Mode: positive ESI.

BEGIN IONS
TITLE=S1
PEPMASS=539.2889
539.2863 44 C25H47O10S+ precursor
313.2744 53
239.2378 70 C16H31O+
191.0014 36 C6H7O5S+
163.1123 36 C11H15O+
133.1016 39
127.0397 49 C6H7O3+
123.1176 35
123.0813 28
121.1017 43
111.0448 88 C6H7O2+
109.1020 76 C8H13+
109.0292 57 C6H5O2+
107.0863 33 C8H11+
99.0449 37 C5H7O2+
97.1020 38 C7H13+
95.0864 96 C7H11+
93.0709 37 C7H9+
85.1022 55 C6H13+
85.0294 39 C4H5O2+
83.0866 57 C6H11+
81.0709 86 C6H9+
73.0295 47 C3H5O2+
71.0866 91 C5H11+
69.0710 47 C5H9+
69.0346 27 C4H5O+
67.0554 57 C5H7+
57.0710 100 C4H9+
END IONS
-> Ion formula probably C25H47O10S+. This ion alone may not settle the call. (p = 0.83). tR 587 s.

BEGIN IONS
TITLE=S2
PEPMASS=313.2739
313.2747 100 C19H37O3+ precursor
257.2484 9 C16H33O2+
239.2378 5 C16H31O+
137.1330 4 C10H17+
133.1019 7
125.0969 4
123.1175 11
121.1019 6
111.1176 3 C8H15+
109.1020 24 C8H13+
107.0863 5 C8H11+
103.0762 5 C5H11O2+
101.0606 3 C5H9O2+
97.1021 13 C7H13+
97.0657 4 C6H9O+
95.0865 39 C7H11+
93.0709 4 C7H9+
91.0551 4 C7H7+
89.0607 6
85.1022 41 C6H13+
83.0866 25 C6H11+
81.0710 29 C6H9+
71.0867 65 C5H11+
69.0710 19 C5H9+
67.0554 15 C5H7+
57.0711 79 C4H9+
57.0347 29 C3H5O+
55.0554 10 C4H7+
END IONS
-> Likely the lipid MG 16:0 (C19H38O4, [M+H-H2O]+). (p = 0.83). tR 591 s.

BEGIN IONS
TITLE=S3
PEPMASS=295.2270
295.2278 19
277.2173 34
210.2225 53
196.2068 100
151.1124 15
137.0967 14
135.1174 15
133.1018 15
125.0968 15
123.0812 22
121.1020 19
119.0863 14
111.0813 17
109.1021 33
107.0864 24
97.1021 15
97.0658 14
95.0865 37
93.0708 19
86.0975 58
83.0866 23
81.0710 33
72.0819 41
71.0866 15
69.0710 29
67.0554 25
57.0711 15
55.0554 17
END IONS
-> Neutral losses: H2O to 277.2173. Low-mass fragments fit 119.0863 C9H11+, 111.0813 C7H11O+, 109.1021 C8H13+, 107.0864 C8H11+, 97.1021 C7H13+, 97.0658 C6H9O+, 95.0865 C7H11+, 93.0708 C7H9+, 86.0975 C5H12N+, 83.0866 C6H11+, 81.0710 C6H9+, 72.0819 C4H10N+, 71.0866 C5H11+, 69.0710 C5H9+, 67.0554 C5H7+. Often a marker: 86.0975 (leucine or isoleucine immonium); isomers are possible. tR 592 s.

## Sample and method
Source given for the study: environmental samples
Method: laboratory 12
Material: algae extract
Extract: PPL solid-phase extraction
Data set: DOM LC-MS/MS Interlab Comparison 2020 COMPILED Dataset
Tags: Dissolved Organic Matter, interlab comparison
